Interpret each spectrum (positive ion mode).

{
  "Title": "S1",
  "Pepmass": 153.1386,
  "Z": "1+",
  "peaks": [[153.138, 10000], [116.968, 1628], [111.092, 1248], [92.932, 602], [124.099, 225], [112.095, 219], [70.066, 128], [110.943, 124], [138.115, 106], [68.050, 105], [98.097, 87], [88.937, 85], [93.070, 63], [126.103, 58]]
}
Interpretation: Composition C9H17N2+; not identified further. tR 5.8 min.

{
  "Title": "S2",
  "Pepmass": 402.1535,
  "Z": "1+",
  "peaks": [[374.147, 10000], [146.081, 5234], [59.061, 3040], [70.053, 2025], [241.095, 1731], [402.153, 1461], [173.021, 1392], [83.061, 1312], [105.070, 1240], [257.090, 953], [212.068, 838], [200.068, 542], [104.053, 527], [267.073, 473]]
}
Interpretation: Low-mass fragments fit 146.081 C6H12NO3+, 105.070 C8H9+, 83.061 C4H7N2+. tR 5.8 min.

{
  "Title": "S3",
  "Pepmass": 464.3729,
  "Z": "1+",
  "peaks": [[223.169, 10000], [93.070, 8379, "C7H9+"], [163.148, 6079, "C12H19+"], [205.159, 5454, "C14H21O+"], [107.086, 5010, "C8H11+"], [95.086, 4004, "C7H11+"], [58.066, 3977, "C3H8N+"], [81.071, 3696, "C6H9+"], [135.080, 3618, "C9H11O+"], [74.097, 3459, "C4H12N+"], [119.086, 3342, "C9H11+"], [149.096, 2854, "C10H13O+"], [121.101, 2698, "C9H13+"], [67.055, 2445, "C5H7+"]]
}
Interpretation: Tentative composition C28H50NO4+. Estimated probability 0.50. tR 5.8 min.

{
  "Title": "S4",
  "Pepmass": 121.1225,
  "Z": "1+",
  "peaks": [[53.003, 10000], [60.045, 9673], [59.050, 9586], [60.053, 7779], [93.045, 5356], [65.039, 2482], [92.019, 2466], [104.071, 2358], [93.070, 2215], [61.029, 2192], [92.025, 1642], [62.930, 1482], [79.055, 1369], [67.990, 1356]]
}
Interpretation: No annotation. tR 5.9 min.

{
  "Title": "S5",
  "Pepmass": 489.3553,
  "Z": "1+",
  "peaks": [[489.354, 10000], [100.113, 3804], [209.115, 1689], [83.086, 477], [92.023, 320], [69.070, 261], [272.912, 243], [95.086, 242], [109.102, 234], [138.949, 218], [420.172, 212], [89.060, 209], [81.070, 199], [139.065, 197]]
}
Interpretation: Tentative composition C28H50NaO5+. Another ion of the same compound would help confirm this. tR 5.9 min.

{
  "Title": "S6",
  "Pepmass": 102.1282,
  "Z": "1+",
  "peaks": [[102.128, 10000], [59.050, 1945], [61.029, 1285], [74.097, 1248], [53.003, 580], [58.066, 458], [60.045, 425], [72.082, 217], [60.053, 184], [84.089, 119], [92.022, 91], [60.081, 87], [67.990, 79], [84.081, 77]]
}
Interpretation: Tentative composition C6H16N+. tR 5.9 min.

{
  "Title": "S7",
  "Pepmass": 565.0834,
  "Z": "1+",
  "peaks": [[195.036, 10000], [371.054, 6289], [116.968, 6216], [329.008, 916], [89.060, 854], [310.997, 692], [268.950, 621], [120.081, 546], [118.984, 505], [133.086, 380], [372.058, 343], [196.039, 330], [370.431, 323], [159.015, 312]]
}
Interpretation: Low-mass fragments fit 120.081 C8H10N+, 89.060 C4H9O2+. tR 5.9 min.

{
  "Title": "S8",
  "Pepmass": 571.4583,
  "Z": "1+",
  "peaks": [[292.202, 10000], [554.432, 8779, "C34H56N3O3+ (loss of NH3)"], [209.128, 2162, "C11H17N2O2+"], [470.374, 1925, "C29H48N3O2+"], [208.144, 1753, "C11H18N3O+"], [555.435, 1421], [218.129, 1248, "C12H16N3O+"], [57.071, 1011, "C4H9+"], [125.071, 710, "C6H9N2O+"], [293.207, 591], [536.422, 567, "C34H54N3O2+ (loss of H2O + NH3)"], [126.055, 506, "C6H8NO2+"], [344.196, 413]]
}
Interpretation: Tentative composition C34H59N4O3+. Estimated probability 0.57. tR 5.9 min.

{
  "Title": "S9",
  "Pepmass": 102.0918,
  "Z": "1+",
  "peaks": [[59.050, 10000, "C3H7O+ (loss of C2H5N)"], [74.097, 5840, "C4H12N+ (loss of CO)"], [61.029, 3421], [53.003, 1850], [60.045, 1792, "C2H6NO+ (loss of C3H6)"], [58.066, 1610, "C3H8N+ (loss of C2H4O)"], [102.092, 1306, "C5H12NO+ (precursor)"], [72.081, 811, "C4H10N+ (loss of CH2O)"], [60.053, 790], [84.090, 626], [92.023, 395], [60.081, 348], [84.081, 315]]
}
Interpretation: Tentative composition C5H12NO+. Estimated probability 0.90. tR 5.9 min.

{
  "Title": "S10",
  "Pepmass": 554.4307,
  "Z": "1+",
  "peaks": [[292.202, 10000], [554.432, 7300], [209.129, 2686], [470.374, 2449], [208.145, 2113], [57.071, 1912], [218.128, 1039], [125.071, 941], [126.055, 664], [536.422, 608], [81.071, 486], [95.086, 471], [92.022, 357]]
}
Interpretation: Low-mass fragments fit 126.055 C6H8NO2+, 125.071 C6H9N2O+. tR 5.9 min.

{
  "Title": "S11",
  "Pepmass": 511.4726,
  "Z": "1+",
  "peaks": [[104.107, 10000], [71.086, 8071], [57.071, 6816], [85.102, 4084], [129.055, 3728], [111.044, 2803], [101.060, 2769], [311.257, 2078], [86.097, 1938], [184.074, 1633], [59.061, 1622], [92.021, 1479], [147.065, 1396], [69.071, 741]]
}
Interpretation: Low-mass fragments fit 129.055 C6H9O3+, 111.044 C6H7O2+, 104.107 C5H14NO+, 101.060 C5H9O2+, 86.097 C5H12N+, 85.102 C6H13+, 71.086 C5H11+, 69.071 C5H9+, 59.061 C2H7N2+. tR 5.9 min.

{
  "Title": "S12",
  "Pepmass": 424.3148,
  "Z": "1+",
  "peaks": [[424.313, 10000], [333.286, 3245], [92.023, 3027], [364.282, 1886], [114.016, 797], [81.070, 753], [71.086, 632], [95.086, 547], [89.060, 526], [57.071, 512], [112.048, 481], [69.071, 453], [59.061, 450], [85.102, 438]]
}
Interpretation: Low-mass fragments fit 95.086 C7H11+, 89.060 C4H9O2+, 85.102 C6H13+, 81.070 C6H9+, 69.071 C5H9+, 57.071 C4H9+. tR 5.9 min.

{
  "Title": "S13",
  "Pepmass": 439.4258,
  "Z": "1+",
  "peaks": [[439.425, 10000, "C27H55N2O2+ (precursor)"], [99.092, 8521, "C5H11N2+"], [58.066, 8008, "C3H8N+"], [140.143, 2234, "C9H18N+"], [98.097, 1420, "C6H12N+"], [82.066, 956, "C5H8N+"], [81.070, 759, "C6H9+"], [155.154, 541, "C9H19N2+"], [141.138, 421, "C8H17N2+"], [84.081, 340]]
}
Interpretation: Tentative composition C27H55N2O2+. Estimated probability 0.67. tR 5.9 min.

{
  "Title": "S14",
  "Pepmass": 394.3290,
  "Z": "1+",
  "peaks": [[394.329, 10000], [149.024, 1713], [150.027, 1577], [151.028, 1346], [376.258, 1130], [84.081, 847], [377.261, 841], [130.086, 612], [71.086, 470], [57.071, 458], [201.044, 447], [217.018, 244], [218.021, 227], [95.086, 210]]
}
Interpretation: Low-mass fragments fit 130.086 C6H12NO2+, 95.086 C7H11+, 84.081 C5H10N+, 71.086 C5H11+, 57.071 C4H9+. tR 5.9 min.

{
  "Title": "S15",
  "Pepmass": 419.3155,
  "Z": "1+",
  "peaks": [[71.086, 10000, "C5H11+"], [149.023, 8701, "C8H5O3+"], [85.102, 5684, "C6H13+"], [57.071, 2935, "C4H9+"], [92.021, 2263], [195.036, 873], [95.086, 712, "C7H11+"], [109.101, 596, "C8H13+"], [81.070, 510, "C6H9+"], [116.892, 493], [135.118, 479, "C10H15+"], [379.181, 460], [180.909, 453]]
}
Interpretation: Ion C26H43O4+, likely [M+H]+ of C26H42O4; structure open. Class: Benzene and substituted derivatives. Estimated probability 0.96. tR 5.9 min.
Structure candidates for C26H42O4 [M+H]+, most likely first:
  Diisononyl phthalate, CC(C)CCCCCCOC(=O)c1ccccc1C(=O)OCCCCCCC(C)C 30%
  Bis(3,5,5-trimethylhexyl) phthalate, CC(CCOC(=O)c1ccccc1C(=O)OCCC(C)CC(C)(C)C)CC(C)(C)C 5%
  bis(2,4-dimethylheptyl) benzene-1,2-dicarboxylate, CCCC(C)CC(C)COC(=O)c1ccccc1C(=O)OCC(C)CC(C)CCC 3%
  not listed 62%

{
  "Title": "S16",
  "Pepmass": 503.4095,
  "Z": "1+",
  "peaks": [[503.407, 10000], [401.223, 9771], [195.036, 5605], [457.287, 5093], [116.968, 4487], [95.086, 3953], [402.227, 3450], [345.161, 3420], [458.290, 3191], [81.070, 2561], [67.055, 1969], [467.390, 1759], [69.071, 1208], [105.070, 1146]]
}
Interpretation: Mass differences fit 2 H2O to 467.390. Low-mass fragments fit 105.070 C8H9+, 95.086 C7H11+, 81.070 C6H9+, 69.071 C5H9+, 67.055 C5H7+. tR 6.0 min.

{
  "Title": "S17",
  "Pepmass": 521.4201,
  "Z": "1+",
  "peaks": [[521.424, 10000, "C32H57O5+ (precursor)"], [101.060, 7593, "C5H9O2+"], [111.044, 6621, "C6H7O2+"], [95.086, 5396, "C7H11+"], [81.071, 5283, "C6H9+"], [69.071, 4475, "C5H9+"], [83.086, 4358, "C6H11+"], [503.409, 4221], [67.055, 3818, "C5H7+"], [97.102, 3816, "C7H13+"], [109.102, 3062, "C8H13+"], [83.050, 3047, "C5H7O+"], [93.070, 2761, "C7H9+"], [129.055, 2712, "C6H9O3+"]]
}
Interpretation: Tentative composition C32H57O5+. Another ion of the same compound would help confirm this. Estimated probability 0.73. tR 6.0 min.

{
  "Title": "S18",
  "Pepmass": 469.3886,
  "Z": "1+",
  "peaks": [[415.357, 10000], [433.367, 8760], [81.071, 4792, "C6H9+"], [95.086, 4758, "C7H11+"], [69.071, 3616, "C5H9+"], [85.029, 3506, "C4H5O2+"], [83.086, 3196, "C6H11+"], [109.101, 3181, "C8H13+"], [97.102, 3069, "C7H13+"], [67.055, 2925, "C5H7+"], [119.086, 2101, "C9H11+"], [121.101, 2070, "C9H13+"], [57.071, 2017, "C4H9+"], [71.086, 1888, "C5H11+"]]
}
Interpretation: Tentative composition C28H53O5+. This scan alone may not settle the call. Estimated probability 0.71. tR 6.0 min.

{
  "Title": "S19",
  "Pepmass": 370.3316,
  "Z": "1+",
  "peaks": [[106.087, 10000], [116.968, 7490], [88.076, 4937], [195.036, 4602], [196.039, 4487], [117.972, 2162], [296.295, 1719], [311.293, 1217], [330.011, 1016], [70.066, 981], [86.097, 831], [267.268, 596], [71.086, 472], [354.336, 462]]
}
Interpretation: Composition C22H44NO3+; not identified further. tR 6.0 min.

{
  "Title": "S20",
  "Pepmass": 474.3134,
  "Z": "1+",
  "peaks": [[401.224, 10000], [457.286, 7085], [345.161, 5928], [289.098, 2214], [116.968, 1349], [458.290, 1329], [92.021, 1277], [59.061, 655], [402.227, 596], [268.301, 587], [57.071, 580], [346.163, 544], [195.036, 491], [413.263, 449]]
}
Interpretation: Tentative composition C28H45NO3P+. This scan alone may not settle the call. tR 6.0 min.

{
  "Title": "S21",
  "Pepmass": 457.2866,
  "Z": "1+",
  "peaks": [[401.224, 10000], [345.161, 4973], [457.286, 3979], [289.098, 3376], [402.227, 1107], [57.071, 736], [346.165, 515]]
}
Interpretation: Ion C28H42O3P+, likely [M+H]+ of C28H41O3P; structure open. tR 6.0 min.

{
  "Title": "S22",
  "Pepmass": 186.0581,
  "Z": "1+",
  "peaks": [[186.058, 10000, "C8H12NO2S+ (precursor)"], [106.065, 1488, "C7H8N+ (loss of CH4O2S)"], [168.048, 492, "C8H10NOS+ (loss of H2O)"], [93.058, 434, "C6H7N+•"], [84.960, 335], [130.159, 195], [88.022, 177, "C3H6NS+ (loss of C5H6O2)"], [83.086, 57], [126.092, 51]]
}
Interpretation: Tentative composition C8H12NO2S+. Estimated probability 0.62. tR 6.0 min.

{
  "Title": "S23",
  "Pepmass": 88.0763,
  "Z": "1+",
  "peaks": [[88.076, 10000, "C4H10NO+ (precursor)"], [70.066, 3059, "C4H8N+ (loss of H2O)"], [72.045, 1120, "C3H6NO+ (loss of CH4)"], [72.999, 209]]
}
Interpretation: Ion C4H10NO+, likely [M+H]+ of C4H9NO; structure open. Estimated probability 0.83. tR 6.1 min.

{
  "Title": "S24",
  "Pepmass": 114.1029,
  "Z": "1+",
  "peaks": [[71.061, 10000, "C3H7N2+ (loss of C2H5N)"], [114.103, 6406, "C5H12N3+ (precursor)"], [96.081, 1892], [88.937, 1454], [72.081, 1091, "C4H10N+ (loss of CH2N2)"], [72.045, 767], [55.019, 611], [58.066, 589, "C3H8N+ (loss of C2H4N2)"], [70.066, 488, "C4H8N+ (loss of CH4N2)"]]
}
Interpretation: Ion C5H12N3+, likely [M+H]+ of C5H11N3; structure open. Estimated probability 0.73. tR 6.1 min.

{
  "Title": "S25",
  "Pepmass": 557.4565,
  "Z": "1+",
  "peaks": [[557.460, 10000, "C36H61O4+ (precursor)"], [95.086, 8296, "C7H11+"], [100.112, 7568], [81.071, 3652, "C6H9+"], [67.055, 2690, "C5H7+"], [121.101, 2178, "C9H13+"], [83.086, 2097, "C6H11+"], [107.086, 1869, "C8H11+"], [109.101, 1763, "C8H13+"], [92.022, 1564], [119.086, 1511, "C9H11+"], [105.070, 1505, "C8H9+"], [133.101, 1383, "C10H13+"], [69.070, 1323, "C5H9+"]]
}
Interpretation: Tentative composition C36H61O4+. This scan alone may not settle the call. Estimated probability 0.88. tR 6.1 min.

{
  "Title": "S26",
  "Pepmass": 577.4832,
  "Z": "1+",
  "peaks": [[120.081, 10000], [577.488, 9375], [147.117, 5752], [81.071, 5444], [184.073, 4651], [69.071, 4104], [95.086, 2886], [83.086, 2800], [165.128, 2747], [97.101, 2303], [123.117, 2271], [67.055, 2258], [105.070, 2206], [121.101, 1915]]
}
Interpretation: Low-mass fragments fit 165.128 C11H17O+, 123.117 C9H15+, 121.101 C9H13+, 120.081 C8H10N+, 105.070 C8H9+, 97.101 C7H13+, 95.086 C7H11+, 83.086 C6H11+, 81.071 C6H9+, 69.071 C5H9+, 67.055 C5H7+. tR 6.1 min.

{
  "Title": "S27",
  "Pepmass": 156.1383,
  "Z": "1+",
  "peaks": [[58.066, 10000, "C3H8N+ (loss of C6H10O)"], [98.097, 8125, "C6H12N+ (loss of C3H6O)"], [156.138, 5625, "C9H18NO+ (precursor)"], [114.952, 1678], [96.081, 933, "C6H10N+ (loss of C3H8O)"], [97.076, 810], [74.061, 748, "C3H8NO+ (loss of C6H10)"], [81.070, 409, "C6H9+ (loss of C3H9NO)"], [83.086, 352], [70.066, 332], [92.024, 319], [92.019, 302]]
}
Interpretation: [M+H]+ of C9H17NO; best candidate, uncertain: Triacetonamine, CC1(C)CC(=O)CC(C)(C)N1. Estimated probability 0.66. tR 6.1 min.
Structure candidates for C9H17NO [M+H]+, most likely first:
  Triacetonamine, CC1(C)CC(=O)CC(C)(C)N1 66%
  not listed 34%

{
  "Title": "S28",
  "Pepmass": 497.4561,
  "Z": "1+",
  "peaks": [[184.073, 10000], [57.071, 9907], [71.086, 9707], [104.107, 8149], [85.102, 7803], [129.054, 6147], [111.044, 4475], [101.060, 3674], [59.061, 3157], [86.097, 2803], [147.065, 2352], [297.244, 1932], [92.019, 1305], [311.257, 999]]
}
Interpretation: Low-mass fragments fit 111.044 C6H7O2+, 104.107 C5H14NO+, 101.060 C5H9O2+, 86.097 C5H12N+, 85.102 C6H13+, 71.086 C5H11+, 59.061 C2H7N2+. tR 6.1 min.

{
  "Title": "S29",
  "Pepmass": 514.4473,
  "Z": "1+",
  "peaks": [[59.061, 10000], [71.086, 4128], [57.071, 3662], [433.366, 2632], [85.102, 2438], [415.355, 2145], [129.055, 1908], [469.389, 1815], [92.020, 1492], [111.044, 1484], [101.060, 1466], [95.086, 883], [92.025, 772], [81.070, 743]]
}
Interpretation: Low-mass fragments fit 129.055 C6H9O3+, 111.044 C6H7O2+, 101.060 C5H9O2+, 95.086 C7H11+, 92.025 C4H2N3+, 85.102 C6H13+, 81.070 C6H9+, 71.086 C5H11+. tR 6.1 min.

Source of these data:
Organism: Homo sapiens
MS platform: Q-Exactive MS
Study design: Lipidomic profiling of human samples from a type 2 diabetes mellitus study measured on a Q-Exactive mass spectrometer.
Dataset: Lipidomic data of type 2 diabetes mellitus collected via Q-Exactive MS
